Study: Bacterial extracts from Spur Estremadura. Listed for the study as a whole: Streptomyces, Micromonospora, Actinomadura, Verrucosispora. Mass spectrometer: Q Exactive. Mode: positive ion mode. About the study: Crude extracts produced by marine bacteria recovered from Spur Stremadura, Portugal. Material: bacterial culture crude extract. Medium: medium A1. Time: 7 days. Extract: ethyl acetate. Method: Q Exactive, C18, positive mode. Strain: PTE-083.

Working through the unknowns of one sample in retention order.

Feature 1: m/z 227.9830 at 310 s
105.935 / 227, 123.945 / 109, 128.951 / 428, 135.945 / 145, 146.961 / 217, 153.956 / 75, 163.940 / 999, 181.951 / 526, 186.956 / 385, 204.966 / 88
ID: Likely inorganic or metal-containing ion. Estimated probability 0.80.

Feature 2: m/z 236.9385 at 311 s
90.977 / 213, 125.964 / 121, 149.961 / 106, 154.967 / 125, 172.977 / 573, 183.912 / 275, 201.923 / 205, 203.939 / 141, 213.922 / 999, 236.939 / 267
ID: Likely inorganic or metal-containing ion. Estimated probability 0.80.

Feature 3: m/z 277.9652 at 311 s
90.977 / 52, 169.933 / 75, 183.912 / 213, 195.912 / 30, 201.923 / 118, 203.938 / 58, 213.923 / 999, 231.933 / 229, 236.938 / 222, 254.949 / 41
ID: Likely inorganic or metal-containing ion. Estimated probability 0.80.

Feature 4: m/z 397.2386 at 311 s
111.092 / 318 [C6H11N2+], 117.070 / 10, 144.081 / 517 [C10H10N+ (*CCc1c[nH]c2ccccc12)], 254.165 / 461 [C16H20N3+], 363.428 / 6, 379.315 / 5, 397.238 / 999 [precursor]
ID: Likely Cc1c(C)[n+](CCc2c[nH]c3ccccc23)c(C)n1CCc1c[nH]c2ccccc12 (C26H29N4, [M]+). Estimated probability 0.77.
Chance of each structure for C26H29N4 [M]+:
Cc1c(C)[n+](CCc2c[nH]c3ccccc23)c(C)n1CCc1c[nH]c2ccccc12, p=0.77
not listed, p=0.23

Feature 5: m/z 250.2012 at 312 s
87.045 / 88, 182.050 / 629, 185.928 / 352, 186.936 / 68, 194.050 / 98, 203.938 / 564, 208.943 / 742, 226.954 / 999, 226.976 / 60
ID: Likely inorganic or metal-containing ion. Estimated probability 0.80.

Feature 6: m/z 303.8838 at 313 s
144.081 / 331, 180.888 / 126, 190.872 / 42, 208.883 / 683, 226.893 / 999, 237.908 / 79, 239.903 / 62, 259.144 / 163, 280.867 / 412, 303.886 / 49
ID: Likely inorganic or metal-containing ion. Estimated probability 0.80.

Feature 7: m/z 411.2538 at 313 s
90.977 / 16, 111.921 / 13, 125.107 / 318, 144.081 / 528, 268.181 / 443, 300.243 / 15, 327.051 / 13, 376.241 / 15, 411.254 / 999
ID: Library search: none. Tentative formulas, best first: C27H31N4+ 0.29. Low-mass fragments fit 144.081 C10H10N+, 125.107 C7H13N2+.

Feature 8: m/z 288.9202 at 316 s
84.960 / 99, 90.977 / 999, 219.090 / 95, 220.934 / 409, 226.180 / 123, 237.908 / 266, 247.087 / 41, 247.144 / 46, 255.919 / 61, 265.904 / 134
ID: Likely inorganic or metal-containing ion. Estimated probability 0.80.

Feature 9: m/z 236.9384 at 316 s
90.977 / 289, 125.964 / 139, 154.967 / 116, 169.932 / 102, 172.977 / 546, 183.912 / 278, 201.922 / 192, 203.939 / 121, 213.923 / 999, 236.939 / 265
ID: Likely inorganic or metal-containing ion. Estimated probability 0.80.

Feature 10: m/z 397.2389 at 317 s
80.996 / 9, 90.978 / 10, 111.092 / 308 [C6H11N2+], 144.081 / 568 [C10H10N+ (*CCc1c[nH]c2ccccc12)], 254.165 / 440 [C16H20N3+], 306.373 / 18, 313.892 / 9, 379.314 / 14, 397.239 / 999 [precursor]
ID: Likely Cc1c(C)[n+](CCc2c[nH]c3ccccc23)c(C)n1CCc1c[nH]c2ccccc12 (C26H29N4, [M]+). Estimated probability 0.77.
Chance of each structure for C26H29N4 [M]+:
Cc1c(C)[n+](CCc2c[nH]c3ccccc23)c(C)n1CCc1c[nH]c2ccccc12, p=0.77
not listed, p=0.23

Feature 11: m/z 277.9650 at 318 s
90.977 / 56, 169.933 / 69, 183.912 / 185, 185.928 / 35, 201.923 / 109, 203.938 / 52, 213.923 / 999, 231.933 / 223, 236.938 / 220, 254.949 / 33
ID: Likely inorganic or metal-containing ion. Estimated probability 0.80.

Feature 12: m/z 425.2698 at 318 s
90.977 / 11, 117.070 / 8, 139.123 / 404 [C8H15N2+], 143.073 / 12, 144.081 / 705 [C10H10N+], 220.935 / 7, 282.196 / 529 [C18H24N3+], 425.270 / 999 [precursor]
ID: The ion is C28H33N4+. Likely class: Indoles and derivatives. Estimated probability 0.90.
Chance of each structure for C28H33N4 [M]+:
CCCc1n(CCc2c[nH]c3ccccc23)c(C)c(C)[n+]1CCc1c[nH]c2ccccc12, p=0.20
not listed, p=0.80

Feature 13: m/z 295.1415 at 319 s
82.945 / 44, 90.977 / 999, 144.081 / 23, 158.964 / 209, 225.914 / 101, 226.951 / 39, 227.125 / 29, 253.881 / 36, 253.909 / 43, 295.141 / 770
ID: Best ion formula, uncertain: C16H20N2NaO2+. Another ion of the same compound would help confirm this. Much of the strong signal is not assigned to this ion.

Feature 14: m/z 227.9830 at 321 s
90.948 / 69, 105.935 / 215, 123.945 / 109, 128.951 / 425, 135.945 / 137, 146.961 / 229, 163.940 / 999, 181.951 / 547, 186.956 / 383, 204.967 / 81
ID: Likely inorganic or metal-containing ion. Estimated probability 0.80.

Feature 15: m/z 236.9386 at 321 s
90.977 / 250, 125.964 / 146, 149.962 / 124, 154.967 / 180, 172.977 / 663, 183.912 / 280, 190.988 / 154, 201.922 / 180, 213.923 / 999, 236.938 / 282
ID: Likely inorganic or metal-containing ion. Estimated probability 0.80.

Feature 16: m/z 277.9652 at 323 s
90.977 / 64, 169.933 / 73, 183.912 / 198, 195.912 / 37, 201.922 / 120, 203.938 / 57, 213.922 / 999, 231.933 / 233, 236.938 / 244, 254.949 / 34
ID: Likely inorganic or metal-containing ion. Estimated probability 0.80.

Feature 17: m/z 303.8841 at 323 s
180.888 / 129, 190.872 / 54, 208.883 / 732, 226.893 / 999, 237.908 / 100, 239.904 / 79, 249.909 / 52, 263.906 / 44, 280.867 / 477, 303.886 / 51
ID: Likely inorganic or metal-containing ion. Estimated probability 0.80.

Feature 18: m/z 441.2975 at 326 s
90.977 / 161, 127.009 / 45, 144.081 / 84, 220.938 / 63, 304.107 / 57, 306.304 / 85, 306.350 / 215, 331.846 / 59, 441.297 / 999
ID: Best ion formula, uncertain: C26H42NaO4+. This scan alone may not settle the call.

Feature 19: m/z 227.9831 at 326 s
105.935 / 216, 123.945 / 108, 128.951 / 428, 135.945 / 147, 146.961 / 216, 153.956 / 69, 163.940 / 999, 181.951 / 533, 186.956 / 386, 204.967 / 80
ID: Likely inorganic or metal-containing ion. Estimated probability 0.80.

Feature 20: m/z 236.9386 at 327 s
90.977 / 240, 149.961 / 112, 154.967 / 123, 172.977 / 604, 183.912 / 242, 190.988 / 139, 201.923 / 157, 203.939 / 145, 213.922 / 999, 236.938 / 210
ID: Likely inorganic or metal-containing ion. Estimated probability 0.80.

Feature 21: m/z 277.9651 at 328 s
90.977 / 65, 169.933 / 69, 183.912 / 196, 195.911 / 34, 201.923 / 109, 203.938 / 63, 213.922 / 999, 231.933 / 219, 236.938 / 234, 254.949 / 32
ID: Likely inorganic or metal-containing ion. Estimated probability 0.80.

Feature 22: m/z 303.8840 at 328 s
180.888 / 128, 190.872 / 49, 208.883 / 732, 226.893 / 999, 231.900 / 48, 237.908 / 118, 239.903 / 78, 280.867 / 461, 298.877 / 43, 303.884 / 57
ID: Likely inorganic or metal-containing ion. Estimated probability 0.80.

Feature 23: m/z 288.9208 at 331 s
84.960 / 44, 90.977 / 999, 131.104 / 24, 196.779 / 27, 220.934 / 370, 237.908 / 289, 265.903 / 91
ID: Likely inorganic or metal-containing ion. Estimated probability 0.80.

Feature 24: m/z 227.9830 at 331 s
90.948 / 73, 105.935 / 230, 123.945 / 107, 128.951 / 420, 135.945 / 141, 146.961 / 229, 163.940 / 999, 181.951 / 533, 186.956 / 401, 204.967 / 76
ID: Likely inorganic or metal-containing ion. Estimated probability 0.80.

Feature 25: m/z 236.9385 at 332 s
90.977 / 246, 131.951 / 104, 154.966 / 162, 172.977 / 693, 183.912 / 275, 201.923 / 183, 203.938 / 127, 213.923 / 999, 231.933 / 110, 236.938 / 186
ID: Likely inorganic or metal-containing ion. Estimated probability 0.80.

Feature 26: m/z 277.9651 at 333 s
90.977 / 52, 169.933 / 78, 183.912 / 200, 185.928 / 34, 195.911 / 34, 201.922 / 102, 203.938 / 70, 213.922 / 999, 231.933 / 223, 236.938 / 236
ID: Likely inorganic or metal-containing ion. Estimated probability 0.80.

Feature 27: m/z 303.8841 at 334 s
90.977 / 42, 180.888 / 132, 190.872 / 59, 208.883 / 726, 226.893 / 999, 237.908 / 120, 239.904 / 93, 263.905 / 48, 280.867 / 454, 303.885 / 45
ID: Likely inorganic or metal-containing ion. Estimated probability 0.80.

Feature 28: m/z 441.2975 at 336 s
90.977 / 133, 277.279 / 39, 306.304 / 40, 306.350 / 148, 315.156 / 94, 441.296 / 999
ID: Best ion formula, uncertain: C26H42NaO4+.

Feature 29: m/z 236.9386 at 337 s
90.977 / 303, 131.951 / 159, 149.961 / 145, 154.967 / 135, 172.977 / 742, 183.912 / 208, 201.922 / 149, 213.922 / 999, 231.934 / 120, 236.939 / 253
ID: Likely inorganic or metal-containing ion. Estimated probability 0.80.

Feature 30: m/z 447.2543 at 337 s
94.130 / 23, 119.885 / 20, 144.081 / 651 [C10H10N+], 149.024 / 39, 161.107 / 402 [C10H13N2+], 187.013 / 21, 304.180 / 485 [C20H22N3+], 344.776 / 21, 349.128 / 20, 447.254 / 999 [precursor]
ID: Best ion formula, uncertain: C30H31N4+. Estimated probability 0.57.

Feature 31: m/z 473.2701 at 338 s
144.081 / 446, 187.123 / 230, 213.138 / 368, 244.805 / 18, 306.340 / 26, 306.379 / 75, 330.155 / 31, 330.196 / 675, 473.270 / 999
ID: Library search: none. Tentative formulas, best first: C32H33N4+ 0.20. Low-mass fragments fit 144.081 C10H10N+.

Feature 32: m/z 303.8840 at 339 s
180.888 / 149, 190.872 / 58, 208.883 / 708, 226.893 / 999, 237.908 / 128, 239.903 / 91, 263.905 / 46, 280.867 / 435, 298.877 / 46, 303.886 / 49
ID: Likely inorganic or metal-containing ion. Estimated probability 0.80.

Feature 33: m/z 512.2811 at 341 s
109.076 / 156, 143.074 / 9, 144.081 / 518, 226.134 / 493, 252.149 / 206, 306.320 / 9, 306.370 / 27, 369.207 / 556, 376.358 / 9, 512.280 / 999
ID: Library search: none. Tentative formulas, best first: C34H34N5+ 0.15. Low-mass fragments fit 144.081 C10H10N+, 109.076 C6H9N2+.

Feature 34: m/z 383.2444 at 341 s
91.055 / 418 [C7H7+ benzyl/tropylium], 98.097 / 26, 100.112 / 28, 108.081 / 220 [C7H10N+ (*NCc1ccccc1)], 117.139 / 25, 126.091 / 44 [C7H12NO+], 143.118 / 999 [C7H15N2O+], 250.191 / 140 [C14H24N3O+ (*NCCCCCCNC(=O)NCc1ccccc1)], 276.170 / 390 [C15H22N3O2+ (*C(=O)NCCCCCCNC(=O)NCc1ccccc1)], 383.246 / 30 [precursor]
ID: Likely 1-benzyl-3-[6-(benzylcarbamoylamino)hexyl]urea, O=C(NCCCCCCNC(=O)NCc1ccccc1)NCc1ccccc1 (C22H30N4O2, [M+H]+). Estimated probability 0.74.
Chance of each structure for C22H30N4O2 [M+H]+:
1-benzyl-3-[6-(benzylcarbamoylamino)hexyl]urea, O=C(NCCCCCCNC(=O)NCc1ccccc1)NCc1ccccc1, p=0.74
not listed, p=0.26
